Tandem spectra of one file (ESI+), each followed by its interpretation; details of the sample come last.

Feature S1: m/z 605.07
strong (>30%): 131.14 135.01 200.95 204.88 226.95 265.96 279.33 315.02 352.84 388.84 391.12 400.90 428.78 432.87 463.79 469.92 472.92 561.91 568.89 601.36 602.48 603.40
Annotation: Reads as inorganic or metal-containing ion. Eluted at 9.2 min.

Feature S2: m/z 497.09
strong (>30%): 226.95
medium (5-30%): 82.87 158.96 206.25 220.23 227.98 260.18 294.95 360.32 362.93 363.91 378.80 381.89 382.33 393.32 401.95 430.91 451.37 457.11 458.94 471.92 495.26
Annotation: Reads as inorganic or metal-containing ion. Eluted at 9.3 min.

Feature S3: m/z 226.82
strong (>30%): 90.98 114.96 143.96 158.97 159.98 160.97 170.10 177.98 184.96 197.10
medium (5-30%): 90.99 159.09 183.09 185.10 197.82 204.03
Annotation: Reads as inorganic or metal-containing ion. Eluted at 9.3 min.

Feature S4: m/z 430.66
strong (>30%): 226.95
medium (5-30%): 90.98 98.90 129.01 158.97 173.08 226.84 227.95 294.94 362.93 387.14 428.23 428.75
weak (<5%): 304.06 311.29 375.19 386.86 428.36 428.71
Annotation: Reads as inorganic or metal-containing ion. Eluted at 9.5 min.

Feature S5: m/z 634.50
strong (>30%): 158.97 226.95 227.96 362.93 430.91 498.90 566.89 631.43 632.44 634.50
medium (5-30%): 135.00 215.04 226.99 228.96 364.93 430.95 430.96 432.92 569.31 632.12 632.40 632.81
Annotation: Reads as inorganic or metal-containing ion. Eluted at 9.6 min.

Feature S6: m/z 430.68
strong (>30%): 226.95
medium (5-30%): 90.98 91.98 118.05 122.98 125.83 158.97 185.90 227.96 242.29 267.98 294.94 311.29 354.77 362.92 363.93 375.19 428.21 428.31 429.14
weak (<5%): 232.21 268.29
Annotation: Reads as inorganic or metal-containing ion. Eluted at 9.7 min.

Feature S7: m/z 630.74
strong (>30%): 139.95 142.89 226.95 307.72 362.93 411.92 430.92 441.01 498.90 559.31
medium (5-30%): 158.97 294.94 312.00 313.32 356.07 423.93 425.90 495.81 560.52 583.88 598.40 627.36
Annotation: Reads as inorganic or metal-containing ion. Eluted at 9.8 min.

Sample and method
Sample origin: Homo sapiens
Acquired on: maXis
Preparation in this study: Moist swabs (50% ethanol), extracted in ethanol-water (1:1); reverse-phase C18 LC, ESI positive, Bruker maXis Impact MS/MS.
Material: skin swab
Clinical group: healthy
Method: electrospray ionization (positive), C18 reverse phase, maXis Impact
Extract: ethanol-water (1:1)
Title: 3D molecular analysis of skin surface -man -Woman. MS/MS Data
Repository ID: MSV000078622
